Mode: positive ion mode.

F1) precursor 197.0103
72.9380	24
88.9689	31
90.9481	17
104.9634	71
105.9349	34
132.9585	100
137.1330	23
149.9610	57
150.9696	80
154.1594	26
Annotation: Likely inorganic or metal-containing ion. Estimated probability 0.80. It comes off at 12.7 min. Collision energy 30.

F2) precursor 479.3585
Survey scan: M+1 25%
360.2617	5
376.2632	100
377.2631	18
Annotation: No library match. Ranked ion formulas (unconfirmed): C26H47N4O4+ 0.22. It comes off at 12.7 min. Collision energy 30.

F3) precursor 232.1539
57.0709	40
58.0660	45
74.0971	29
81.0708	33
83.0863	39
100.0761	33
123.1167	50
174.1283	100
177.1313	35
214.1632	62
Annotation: Tentative composition C11H22NO4+. It comes off at 12.7 min. Collision energy 30.

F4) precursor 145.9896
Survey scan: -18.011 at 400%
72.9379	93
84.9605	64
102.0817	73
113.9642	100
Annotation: Likely inorganic or metal-containing ion. Estimated probability 0.65. It comes off at 12.6 min. Collision energy 30.

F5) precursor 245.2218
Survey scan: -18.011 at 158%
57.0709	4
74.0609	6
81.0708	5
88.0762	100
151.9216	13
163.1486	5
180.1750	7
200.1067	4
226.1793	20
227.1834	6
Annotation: Tentative composition C13H29N2O2+. Another ion of the same compound would help confirm this. Estimated probability 0.81. It comes off at 12.7 min. Collision energy 30.
Peak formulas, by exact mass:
m/z 57.0709 C4H9+
m/z 74.0609 C3H8NO+
m/z 81.0708 C6H9+
m/z 88.0762 C4H10NO+
m/z 163.1486 C12H19+ (CH10N2O2 lost)
m/z 180.1750 C12H22N+ (CH7NO2 lost)

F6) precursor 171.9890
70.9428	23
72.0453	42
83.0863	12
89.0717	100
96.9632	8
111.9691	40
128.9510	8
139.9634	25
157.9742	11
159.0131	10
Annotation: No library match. No formula scored well. Losses from the precursor: CH4O to 139.9634, C2H4O2 to 111.9691. It comes off at 12.7 min. Collision energy 30.

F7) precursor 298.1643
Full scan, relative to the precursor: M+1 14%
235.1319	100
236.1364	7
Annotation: Tentative composition C15H24NO5+. It comes off at 12.6 min. Collision energy 30.

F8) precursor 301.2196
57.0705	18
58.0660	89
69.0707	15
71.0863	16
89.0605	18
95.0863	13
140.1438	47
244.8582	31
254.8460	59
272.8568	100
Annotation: Tentative composition C16H30NO4+. The selected precursor is its M+1 isotope peak. Estimated probability 0.87. It comes off at 12.7 min. Collision energy 30.

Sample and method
Species: Homo sapiens
Mass spectrometer: Agilent 6545 QTOF
Preparation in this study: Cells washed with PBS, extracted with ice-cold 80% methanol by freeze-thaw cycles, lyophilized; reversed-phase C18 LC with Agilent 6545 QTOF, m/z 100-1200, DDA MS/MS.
Run details: extract: 80% methanol; strain: MDA-MB-231; genotype: control (empty vector); material: breast cancer cells; chromatography: Reversed phase; Agilent InfityLab Poroshell 120 SB-C18 (100 x 2.1mm, 2.7um)
Dataset: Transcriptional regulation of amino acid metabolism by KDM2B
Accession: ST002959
